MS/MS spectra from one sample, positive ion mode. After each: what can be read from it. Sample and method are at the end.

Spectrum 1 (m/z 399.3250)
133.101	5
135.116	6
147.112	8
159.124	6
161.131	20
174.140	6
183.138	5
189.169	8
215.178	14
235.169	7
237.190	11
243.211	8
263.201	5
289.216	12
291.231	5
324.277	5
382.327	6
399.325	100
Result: Ion formula probably C27H43O2+. RT = 5.1 min

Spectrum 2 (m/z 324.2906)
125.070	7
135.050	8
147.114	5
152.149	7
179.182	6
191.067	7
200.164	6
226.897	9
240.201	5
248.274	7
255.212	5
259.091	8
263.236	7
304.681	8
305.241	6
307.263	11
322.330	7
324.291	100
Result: Composition C20H38NO2+; not identified further. RT = 5.5 min

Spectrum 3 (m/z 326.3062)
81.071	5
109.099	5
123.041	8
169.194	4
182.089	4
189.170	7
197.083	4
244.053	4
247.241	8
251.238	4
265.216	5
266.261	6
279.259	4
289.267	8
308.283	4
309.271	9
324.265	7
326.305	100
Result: Composition C20H40NO2+; not identified further. RT = 6.0 min

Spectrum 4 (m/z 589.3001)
156.083	2
182.090	3
185.108	5	C12H13N2+
198.109	3
210.090	2
213.136	2
214.144	3
227.116	3
231.145	2
242.143	3
259.142	2
273.125	5	C15H17N2O3+
273.164	4	C21H21+
288.148	15	C19H18N3+
299.144	3
301.155	100	C17H21N2O3+
302.160	21
589.300	5	C33H41N4O6+ (precursor)
Result: Ion formula probably C33H41N4O6+. RT = 7.5 min

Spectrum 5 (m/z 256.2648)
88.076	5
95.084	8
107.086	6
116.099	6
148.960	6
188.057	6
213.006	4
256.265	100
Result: Ion formula probably C16H34NO+. A better scan would help confirm this. RT = 6.2 min

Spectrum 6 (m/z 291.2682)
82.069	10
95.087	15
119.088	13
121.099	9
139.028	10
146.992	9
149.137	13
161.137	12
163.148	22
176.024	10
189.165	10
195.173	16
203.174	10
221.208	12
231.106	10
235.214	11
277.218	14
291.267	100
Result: Composition C20H35O+; not identified further. RT = 5.1 min

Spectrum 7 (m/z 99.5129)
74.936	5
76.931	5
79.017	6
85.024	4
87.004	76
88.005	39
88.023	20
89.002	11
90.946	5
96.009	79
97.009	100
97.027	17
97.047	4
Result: Unassigned. RT = 6.5 min
